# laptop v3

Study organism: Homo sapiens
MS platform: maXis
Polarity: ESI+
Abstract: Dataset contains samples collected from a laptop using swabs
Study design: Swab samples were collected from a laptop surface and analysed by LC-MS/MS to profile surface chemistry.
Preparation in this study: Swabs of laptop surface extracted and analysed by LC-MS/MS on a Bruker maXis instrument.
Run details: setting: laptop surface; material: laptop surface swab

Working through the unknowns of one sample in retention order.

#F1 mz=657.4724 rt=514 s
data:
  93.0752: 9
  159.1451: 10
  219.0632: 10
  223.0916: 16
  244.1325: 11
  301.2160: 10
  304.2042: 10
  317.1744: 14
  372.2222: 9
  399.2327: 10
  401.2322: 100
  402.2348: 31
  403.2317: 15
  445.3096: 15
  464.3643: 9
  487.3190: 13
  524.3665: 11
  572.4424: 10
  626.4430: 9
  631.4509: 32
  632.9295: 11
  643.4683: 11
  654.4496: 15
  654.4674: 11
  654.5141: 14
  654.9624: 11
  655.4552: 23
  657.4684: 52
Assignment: Best ion formula, uncertain: C38H66NaO7+. This scan alone may not settle the call.

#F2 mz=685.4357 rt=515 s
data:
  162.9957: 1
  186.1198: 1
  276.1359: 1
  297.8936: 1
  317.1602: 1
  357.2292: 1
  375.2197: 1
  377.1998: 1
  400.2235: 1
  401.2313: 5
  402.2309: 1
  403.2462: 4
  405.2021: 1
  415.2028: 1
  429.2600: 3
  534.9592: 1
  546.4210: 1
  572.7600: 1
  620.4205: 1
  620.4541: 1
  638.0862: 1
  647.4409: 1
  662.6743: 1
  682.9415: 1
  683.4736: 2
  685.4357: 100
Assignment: Composition C42H63NaO4P+; not identified further. Another ion of the same compound would help confirm this.

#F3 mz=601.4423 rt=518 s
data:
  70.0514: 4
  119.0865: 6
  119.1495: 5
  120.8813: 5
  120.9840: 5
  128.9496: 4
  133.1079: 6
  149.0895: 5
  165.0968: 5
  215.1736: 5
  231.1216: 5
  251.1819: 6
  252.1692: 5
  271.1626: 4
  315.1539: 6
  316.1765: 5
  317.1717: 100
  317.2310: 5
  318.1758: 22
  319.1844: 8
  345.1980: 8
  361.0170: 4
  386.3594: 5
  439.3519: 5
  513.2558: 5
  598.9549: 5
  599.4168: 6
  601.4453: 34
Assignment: Best ion formula, uncertain: C37H61O6+. This scan alone may not settle the call.

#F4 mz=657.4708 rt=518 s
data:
  109.1043: 7
  143.0815: 4
  158.9718: 4
  201.0877: 4  # C11H14NaO2+
  218.0738: 4
  226.9628: 5
  233.0755: 7
  357.2649: 5  # C20H37O5+
  373.1922: 5
  375.2418: 4
  399.2223: 9
  401.2292: 100  # C22H34NaO5+
  402.2324: 25
  403.2376: 11
  403.4842: 4
  411.3625: 7  # C29H47O+
  412.3585: 7
  439.2019: 4
  498.7996: 4
  573.3837: 5
  583.2916: 4
  593.4927: 4
  631.4085: 5
  631.9410: 5
  634.0844: 4
  655.4512: 6
  655.5017: 4
  657.4680: 23  # C38H66NaO7+ precursor
Assignment: Best ion formula, uncertain: C38H66NaO7+. This scan alone may not settle the call.

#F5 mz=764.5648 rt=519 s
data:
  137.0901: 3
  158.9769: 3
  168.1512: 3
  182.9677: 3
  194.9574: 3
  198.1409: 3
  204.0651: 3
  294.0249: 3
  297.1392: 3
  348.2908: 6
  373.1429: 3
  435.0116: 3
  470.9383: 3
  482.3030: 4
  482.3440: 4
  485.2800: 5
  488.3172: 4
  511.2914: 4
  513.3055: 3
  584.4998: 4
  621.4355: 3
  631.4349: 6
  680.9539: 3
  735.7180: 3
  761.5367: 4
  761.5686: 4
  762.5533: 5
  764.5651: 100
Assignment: Composition C42H79NNaO9+; not identified further. Another ion of the same compound would help confirm this.

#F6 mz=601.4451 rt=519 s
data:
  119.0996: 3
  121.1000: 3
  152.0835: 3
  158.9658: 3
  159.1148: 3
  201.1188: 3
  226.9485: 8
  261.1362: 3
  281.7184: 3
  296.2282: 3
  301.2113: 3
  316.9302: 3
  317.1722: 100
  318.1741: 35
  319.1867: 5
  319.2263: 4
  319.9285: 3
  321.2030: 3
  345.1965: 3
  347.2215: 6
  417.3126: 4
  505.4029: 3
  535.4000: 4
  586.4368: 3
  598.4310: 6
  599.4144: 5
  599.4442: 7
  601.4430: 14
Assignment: Best ion formula, uncertain: C37H61O6+.

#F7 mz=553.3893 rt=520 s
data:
  95.0517: 4
  108.0578: 5
  109.0626: 5  # C5H10NaO+
  144.9378: 4
  158.9817: 4
  204.7983: 4
  211.1179: 4
  263.1875: 4
  264.1964: 6
  312.1734: 9
  312.6610: 5
  313.1804: 100  # C20H25O3+
  314.1825: 26
  314.7494: 6
  315.1718: 11
  324.2245: 4
  352.4130: 5
  393.8088: 5
  476.9330: 4
  485.3743: 4
  510.2999: 4
  512.0577: 5
  550.3719: 5
  551.3239: 5
  551.3628: 6
  551.4252: 4
  551.6362: 6
  553.3884: 48  # C33H54NaO5+ precursor
Assignment: Tentatively vitamin e succinate, Cc1c(C)c2c(c(C)c1OC(=O)CCC(=O)O)CCC(C)(CCCC(C)CCCC(C)CCCC(C)C)O2 or a related isomer (C33H54O5, [M+Na]+). This scan alone may not settle the call.
Ranked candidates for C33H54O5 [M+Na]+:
  vitamin e succinate, Cc1c(C)c2c(c(C)c1OC(=O)CCC(=O)O)CCC(C)(CCCC(C)CCCC(C)CCCC(C)C)O2 (56%)
  CC(=O)Oc1c(C)c(C)c2c(c1C)CC(OC(C)=O)C(C)(CCCC(C)CCCC(C)CCCC(C)C)O2 (8%)
  COC(=O)CC(=O)Oc1c(C)c(C)c2c(c1C)CCC(C)(CCCC(C)CCCC(C)CCCC(C)C)O2 (5%)
  CC(=O)OCC(=O)Oc1c(C)c(C)c2c(c1C)CCC(C)(CCCC(C)CCCC(C)CCCC(C)C)O2 (4%)
  something else (27%)

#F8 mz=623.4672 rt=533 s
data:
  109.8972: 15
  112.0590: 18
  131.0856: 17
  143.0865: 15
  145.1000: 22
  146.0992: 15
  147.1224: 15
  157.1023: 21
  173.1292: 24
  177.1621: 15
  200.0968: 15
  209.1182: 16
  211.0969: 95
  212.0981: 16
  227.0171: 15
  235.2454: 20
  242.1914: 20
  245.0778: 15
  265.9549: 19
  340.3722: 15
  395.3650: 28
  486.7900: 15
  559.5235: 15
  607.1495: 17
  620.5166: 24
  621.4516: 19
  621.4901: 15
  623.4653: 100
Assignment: Best ion formula, uncertain: C40H63O5+.
